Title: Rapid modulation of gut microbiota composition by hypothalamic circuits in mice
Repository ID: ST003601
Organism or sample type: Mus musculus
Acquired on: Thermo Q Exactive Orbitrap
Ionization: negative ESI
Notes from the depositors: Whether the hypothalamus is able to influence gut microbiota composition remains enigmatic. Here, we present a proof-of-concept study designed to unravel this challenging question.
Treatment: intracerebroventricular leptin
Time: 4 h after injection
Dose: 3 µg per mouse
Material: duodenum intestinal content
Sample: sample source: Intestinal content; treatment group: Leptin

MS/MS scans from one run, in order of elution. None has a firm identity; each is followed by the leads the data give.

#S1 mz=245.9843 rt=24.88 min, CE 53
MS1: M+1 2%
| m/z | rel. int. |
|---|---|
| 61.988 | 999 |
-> Formula candidates: C4H9NO7PS-, score 0.25. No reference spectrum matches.

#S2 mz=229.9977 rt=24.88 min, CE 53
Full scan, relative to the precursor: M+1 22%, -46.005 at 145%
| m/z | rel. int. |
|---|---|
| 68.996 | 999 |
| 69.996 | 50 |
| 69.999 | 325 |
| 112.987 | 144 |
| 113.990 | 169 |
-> Best ion formula, uncertain: C4H3F6O4-. The selected precursor is its M+1 isotope peak. Confidence 0.80.

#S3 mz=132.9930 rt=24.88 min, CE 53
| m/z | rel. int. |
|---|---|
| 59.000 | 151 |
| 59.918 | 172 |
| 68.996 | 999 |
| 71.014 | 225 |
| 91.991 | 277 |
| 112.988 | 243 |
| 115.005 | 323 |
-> By mass alone: 71.014 C3H3O2-. No formula scored well. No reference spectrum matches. The spectrum may be mixed.

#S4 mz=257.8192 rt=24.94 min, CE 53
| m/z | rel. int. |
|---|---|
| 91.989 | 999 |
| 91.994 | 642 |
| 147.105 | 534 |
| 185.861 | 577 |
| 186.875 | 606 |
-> Likely inorganic or metal-containing ion. A better scan would help confirm this. Confidence 0.78.

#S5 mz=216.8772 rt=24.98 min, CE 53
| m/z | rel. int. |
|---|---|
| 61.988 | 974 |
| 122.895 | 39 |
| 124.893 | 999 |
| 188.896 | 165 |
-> Likely inorganic or metal-containing ion. Confidence 0.80.

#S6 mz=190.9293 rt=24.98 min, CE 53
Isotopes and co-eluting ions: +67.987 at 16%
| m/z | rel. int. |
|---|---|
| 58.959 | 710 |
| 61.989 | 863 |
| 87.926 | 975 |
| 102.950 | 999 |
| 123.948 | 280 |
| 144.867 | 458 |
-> Likely inorganic or metal-containing ion. Confidence 0.80.

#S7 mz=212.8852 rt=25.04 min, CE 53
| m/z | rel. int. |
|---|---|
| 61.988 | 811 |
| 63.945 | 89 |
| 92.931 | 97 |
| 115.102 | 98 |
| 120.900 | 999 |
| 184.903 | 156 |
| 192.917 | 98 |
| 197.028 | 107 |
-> Likely inorganic or metal-containing ion. A better scan would help confirm this. Confidence 0.78.

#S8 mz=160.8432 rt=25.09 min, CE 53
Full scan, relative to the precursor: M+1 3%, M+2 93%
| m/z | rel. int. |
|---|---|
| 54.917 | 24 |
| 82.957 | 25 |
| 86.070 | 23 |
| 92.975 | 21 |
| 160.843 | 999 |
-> Likely inorganic or metal-containing ion. Confidence 0.65.

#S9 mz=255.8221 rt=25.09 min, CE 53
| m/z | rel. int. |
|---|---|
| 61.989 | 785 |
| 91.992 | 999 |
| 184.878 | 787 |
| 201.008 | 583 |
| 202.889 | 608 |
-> Likely inorganic or metal-containing ion. A better scan would help confirm this. Confidence 0.78.

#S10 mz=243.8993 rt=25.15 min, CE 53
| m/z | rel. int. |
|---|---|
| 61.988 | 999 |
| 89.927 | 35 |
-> Likely inorganic or metal-containing ion. A better scan would help confirm this. Confidence 0.78.

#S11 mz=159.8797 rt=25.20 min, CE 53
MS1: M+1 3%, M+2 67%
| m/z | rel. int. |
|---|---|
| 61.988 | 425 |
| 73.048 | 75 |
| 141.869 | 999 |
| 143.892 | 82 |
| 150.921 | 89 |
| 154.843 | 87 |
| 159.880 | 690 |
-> Likely inorganic or metal-containing ion. Confidence 0.65.

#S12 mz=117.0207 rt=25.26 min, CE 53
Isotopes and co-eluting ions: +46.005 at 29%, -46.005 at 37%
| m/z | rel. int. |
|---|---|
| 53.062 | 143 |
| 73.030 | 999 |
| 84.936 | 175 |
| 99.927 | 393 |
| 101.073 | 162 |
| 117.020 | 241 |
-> Mass differences fit CO2 to 73.030. By mass alone: 73.030 C3H5O2-. No formula scored well. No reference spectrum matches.

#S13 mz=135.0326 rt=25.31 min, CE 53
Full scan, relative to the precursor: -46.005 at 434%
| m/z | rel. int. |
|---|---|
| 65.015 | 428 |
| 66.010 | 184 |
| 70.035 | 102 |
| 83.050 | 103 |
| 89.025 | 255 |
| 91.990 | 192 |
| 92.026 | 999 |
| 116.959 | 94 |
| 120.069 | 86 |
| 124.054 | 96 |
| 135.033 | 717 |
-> Mass differences fit HNCO to 92.026. No formula scored well. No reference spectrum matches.

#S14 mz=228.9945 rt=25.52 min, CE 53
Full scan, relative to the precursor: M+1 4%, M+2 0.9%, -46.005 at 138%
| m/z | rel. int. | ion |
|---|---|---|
| 68.996 | 999 | CF3- (C3H3F3O4 lost) |
| 112.987 | 288 |  |
| 182.990 | 72 | C3HF6O2- (CH2O2 lost) |
-> Best ion formula, uncertain: C4H3F6O4-. Confidence 0.84.

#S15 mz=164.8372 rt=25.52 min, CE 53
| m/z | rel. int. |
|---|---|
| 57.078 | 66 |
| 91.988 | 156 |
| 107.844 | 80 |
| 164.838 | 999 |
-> Likely inorganic or metal-containing ion. A better scan would help confirm this. Confidence 0.78.

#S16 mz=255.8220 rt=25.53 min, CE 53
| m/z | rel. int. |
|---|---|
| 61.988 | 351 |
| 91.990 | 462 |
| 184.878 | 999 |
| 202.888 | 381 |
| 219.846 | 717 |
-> Likely inorganic or metal-containing ion. Confidence 0.80.

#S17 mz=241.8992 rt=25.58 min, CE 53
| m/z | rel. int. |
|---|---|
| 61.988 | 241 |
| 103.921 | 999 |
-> Likely inorganic or metal-containing ion. Confidence 0.80.

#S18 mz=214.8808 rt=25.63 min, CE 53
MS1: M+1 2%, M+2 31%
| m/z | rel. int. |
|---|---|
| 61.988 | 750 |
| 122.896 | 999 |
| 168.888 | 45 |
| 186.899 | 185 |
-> Likely inorganic or metal-containing ion. Confidence 0.80.

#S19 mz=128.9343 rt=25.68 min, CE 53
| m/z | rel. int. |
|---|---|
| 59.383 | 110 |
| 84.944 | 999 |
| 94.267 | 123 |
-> Likely inorganic or metal-containing ion. A better scan would help confirm this. Confidence 0.78.

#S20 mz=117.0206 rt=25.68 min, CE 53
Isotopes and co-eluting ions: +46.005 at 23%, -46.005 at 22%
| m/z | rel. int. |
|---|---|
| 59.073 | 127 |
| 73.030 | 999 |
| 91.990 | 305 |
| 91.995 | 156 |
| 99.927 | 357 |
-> Mass differences fit CO2 to 73.030. By mass alone: 73.030 C3H5O2-. No formula scored well. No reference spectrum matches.

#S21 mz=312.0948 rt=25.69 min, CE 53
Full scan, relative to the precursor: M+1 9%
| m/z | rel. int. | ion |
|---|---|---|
| 51.996 | 201 | C3O-• |
| 91.990 | 607 |  |
| 107.038 | 596 | C6H5NO-• |
| 120.011 | 326 |  |
| 131.006 | 251 |  |
| 134.049 | 999 | C7H6N2O-• |
| 304.083 | 250 |  |
-> [M+HCOO]- of C10H13N5O4; best candidate, uncertain: Adenosine, Nc1ncnc2c1ncn2C1OC(CO)C(O)C1O. Confidence 0.66.
Possible structures for C10H13N5O4 [M+HCOO]- (probability): Adenosine, Nc1ncnc2c1ncn2C1OC(CO)C(O)C1O (0.66) | none of these (0.34)

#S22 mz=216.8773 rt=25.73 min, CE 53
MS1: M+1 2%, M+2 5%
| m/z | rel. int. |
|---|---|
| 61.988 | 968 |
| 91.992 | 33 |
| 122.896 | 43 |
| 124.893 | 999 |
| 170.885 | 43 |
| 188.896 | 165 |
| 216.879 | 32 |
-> Likely inorganic or metal-containing ion. Confidence 0.80.
